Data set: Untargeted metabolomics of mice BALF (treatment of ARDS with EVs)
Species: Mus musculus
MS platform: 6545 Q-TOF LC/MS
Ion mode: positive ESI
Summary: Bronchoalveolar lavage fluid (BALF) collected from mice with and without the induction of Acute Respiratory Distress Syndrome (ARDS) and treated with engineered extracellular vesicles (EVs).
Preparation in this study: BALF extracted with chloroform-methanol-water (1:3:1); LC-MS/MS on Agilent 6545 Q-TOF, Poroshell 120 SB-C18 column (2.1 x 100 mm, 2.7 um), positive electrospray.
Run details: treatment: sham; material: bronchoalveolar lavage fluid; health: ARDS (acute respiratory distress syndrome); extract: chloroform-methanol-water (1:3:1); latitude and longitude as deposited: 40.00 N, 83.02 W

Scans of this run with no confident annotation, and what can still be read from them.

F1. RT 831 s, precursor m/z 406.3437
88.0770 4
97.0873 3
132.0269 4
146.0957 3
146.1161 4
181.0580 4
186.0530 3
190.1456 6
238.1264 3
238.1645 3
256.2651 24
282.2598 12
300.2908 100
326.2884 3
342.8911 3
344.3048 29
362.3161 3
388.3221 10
Candidate ion formulas, none certain: C24H44N3O2+, score 0.26.

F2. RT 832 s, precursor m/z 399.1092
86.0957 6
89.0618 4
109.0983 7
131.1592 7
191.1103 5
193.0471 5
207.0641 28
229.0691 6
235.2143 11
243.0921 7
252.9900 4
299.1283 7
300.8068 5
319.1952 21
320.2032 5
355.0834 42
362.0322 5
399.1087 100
No confident match or formula.

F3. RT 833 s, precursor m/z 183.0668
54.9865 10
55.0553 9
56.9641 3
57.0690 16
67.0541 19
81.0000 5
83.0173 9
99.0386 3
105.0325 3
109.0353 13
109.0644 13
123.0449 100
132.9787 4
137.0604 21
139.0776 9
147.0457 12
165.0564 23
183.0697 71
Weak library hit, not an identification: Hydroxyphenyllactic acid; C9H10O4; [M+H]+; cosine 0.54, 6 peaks. Candidate ion formulas, none certain: C9H11O4+, score 0.82. Top candidate: [M+H]+ of C9H10O4. If C9H11O4+: fragments: 137.0604 C8H9O2+, 123.0449 C7H7O2+, 109.0644 C7H9O+, 67.0541 C5H7+, 55.0553 C4H7+. Neutral losses: H2O to 165.0564, 2 H2O to 147.0457, CH2O2 to 137.0604, C2H4O2 to 123.0449.

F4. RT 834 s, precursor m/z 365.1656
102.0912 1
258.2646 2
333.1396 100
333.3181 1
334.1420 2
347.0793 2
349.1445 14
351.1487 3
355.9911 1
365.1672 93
Candidate ion formulas, none certain: C17H25N4O3S+, score 0.15. Neutral losses: CH4O to 333.1396.

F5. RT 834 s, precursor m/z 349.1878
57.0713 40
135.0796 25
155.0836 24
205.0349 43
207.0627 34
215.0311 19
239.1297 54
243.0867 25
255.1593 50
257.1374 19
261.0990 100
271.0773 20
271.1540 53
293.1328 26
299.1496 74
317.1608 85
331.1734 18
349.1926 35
Candidate ion formulas, none certain: C17H25N4O4+, score 0.20. Neutral losses: CH4O to 317.1608.

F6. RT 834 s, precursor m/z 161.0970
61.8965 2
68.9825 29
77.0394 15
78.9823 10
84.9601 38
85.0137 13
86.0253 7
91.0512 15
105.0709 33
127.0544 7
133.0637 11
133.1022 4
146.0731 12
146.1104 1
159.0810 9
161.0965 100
C11H13O+; most likely C11H12O as [M+H]+. No structure assigned.

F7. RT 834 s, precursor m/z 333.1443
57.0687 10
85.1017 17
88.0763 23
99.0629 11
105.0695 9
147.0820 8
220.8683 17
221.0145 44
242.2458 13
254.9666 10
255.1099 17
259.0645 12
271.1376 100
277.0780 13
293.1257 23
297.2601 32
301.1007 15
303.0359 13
Not annotated.

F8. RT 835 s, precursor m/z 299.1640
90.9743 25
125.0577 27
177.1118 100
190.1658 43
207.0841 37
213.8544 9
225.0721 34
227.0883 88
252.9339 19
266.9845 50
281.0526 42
Best ion formula, uncertain: C17H24NaO3+. This ion alone may not settle the call. Some main peaks are unassigned, so the spectrum may be mixed.

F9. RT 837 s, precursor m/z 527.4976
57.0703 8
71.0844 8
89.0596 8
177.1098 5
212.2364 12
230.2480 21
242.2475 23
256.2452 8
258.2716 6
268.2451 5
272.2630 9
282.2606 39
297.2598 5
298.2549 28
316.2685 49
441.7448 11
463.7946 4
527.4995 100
No annotation.

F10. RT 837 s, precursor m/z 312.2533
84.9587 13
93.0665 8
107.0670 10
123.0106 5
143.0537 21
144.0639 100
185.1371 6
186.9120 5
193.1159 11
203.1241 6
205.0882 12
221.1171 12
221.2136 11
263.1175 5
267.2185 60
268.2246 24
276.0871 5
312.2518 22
Best ion formula, uncertain: C16H35NNaO3+. This ion alone may not settle the call. Estimated probability 0.64.
Peak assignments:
144.0639: C4H11NNaO3+
312.2518: C16H35NNaO3+ precursor

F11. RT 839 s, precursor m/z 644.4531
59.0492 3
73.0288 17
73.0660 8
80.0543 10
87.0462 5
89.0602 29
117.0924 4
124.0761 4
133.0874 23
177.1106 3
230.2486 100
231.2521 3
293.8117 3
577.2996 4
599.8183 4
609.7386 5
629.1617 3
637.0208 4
No confident match or formula.

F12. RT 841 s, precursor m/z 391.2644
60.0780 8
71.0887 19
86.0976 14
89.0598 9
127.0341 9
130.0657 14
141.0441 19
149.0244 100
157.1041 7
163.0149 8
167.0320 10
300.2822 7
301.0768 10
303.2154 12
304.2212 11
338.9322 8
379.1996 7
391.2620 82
Candidate ion formulas, none certain: C19H39N2O4S+, score 0.08.

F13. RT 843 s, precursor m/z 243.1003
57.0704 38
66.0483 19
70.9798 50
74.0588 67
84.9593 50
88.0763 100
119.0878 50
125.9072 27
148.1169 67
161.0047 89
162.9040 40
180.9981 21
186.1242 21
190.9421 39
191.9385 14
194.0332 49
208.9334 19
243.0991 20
Best ion formula, uncertain: C13H16NaO3+. This ion alone may not settle the call. Some main peaks are unassigned, so the spectrum may be mixed.

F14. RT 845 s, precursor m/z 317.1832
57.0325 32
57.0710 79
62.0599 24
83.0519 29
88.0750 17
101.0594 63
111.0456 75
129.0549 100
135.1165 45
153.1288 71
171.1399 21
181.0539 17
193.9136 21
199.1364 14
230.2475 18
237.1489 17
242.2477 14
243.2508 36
No annotation.

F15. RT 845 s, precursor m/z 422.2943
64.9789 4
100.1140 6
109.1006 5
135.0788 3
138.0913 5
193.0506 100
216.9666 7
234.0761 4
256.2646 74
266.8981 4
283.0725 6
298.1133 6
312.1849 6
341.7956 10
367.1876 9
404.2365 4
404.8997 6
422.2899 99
Candidate ion formulas, none certain: C21H44NO5S+, score 0.22.

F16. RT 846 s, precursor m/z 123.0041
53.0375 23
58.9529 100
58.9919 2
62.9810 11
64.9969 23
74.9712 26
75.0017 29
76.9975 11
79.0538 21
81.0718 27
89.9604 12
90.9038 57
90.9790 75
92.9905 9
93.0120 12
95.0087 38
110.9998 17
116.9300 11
Likely inorganic or metal-containing ion. A better scan would help confirm this. Estimated probability 0.77.

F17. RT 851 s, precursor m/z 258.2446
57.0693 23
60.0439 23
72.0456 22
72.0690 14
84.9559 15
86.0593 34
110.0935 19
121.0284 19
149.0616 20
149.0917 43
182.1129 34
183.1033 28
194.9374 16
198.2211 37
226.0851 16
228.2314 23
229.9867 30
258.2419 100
Best ion formula, uncertain: C15H32NO2+.

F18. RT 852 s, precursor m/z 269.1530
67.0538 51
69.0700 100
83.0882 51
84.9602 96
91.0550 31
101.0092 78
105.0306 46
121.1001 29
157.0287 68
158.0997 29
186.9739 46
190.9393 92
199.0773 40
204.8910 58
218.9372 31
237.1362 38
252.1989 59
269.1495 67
Not annotated.

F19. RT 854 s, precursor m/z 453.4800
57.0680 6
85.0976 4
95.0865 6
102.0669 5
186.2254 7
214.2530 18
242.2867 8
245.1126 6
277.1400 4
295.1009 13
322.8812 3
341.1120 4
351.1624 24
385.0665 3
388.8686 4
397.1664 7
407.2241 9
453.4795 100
Best ion formula, uncertain: C29H61N2O+.

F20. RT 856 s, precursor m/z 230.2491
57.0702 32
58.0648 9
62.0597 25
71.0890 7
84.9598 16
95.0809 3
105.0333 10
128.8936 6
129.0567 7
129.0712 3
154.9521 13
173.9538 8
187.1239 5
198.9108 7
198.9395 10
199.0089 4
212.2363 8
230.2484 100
C14H32NO+; most likely C14H31NO as [M+H]+. No structure assigned.

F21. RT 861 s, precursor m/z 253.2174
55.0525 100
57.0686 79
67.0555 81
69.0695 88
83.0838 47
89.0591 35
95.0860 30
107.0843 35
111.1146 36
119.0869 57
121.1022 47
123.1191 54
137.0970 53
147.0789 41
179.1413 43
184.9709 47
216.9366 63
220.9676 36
Ion formula C16H29O2+; adduct and structure open.

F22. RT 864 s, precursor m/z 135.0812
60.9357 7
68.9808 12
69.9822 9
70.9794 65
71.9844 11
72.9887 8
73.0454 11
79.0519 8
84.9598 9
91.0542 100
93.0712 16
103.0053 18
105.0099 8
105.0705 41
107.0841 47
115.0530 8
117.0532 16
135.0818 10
C9H11O+; most likely C9H10O as [M+H]+. No structure assigned.

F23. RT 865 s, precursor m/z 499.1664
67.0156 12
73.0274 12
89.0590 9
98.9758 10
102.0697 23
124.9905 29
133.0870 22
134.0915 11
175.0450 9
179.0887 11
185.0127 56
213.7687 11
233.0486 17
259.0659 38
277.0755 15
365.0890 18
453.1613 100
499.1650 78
Candidate ion formulas, none certain: C24H27N4O6S+, score 0.25. Neutral losses: CH2O2 to 453.1613.

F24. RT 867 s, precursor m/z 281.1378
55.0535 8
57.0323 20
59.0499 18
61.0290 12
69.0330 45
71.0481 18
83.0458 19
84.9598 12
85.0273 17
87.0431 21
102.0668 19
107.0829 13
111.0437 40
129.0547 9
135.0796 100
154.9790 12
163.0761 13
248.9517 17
Best ion formula, uncertain: C15H21O5+. A better scan would help confirm this.

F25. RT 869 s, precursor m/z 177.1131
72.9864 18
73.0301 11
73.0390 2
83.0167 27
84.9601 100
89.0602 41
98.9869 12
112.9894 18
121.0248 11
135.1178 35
C8H17O4+; most likely C8H16O4 as [M+H]+. No structure assigned. Some main peaks are unassigned, so the spectrum may be mixed.
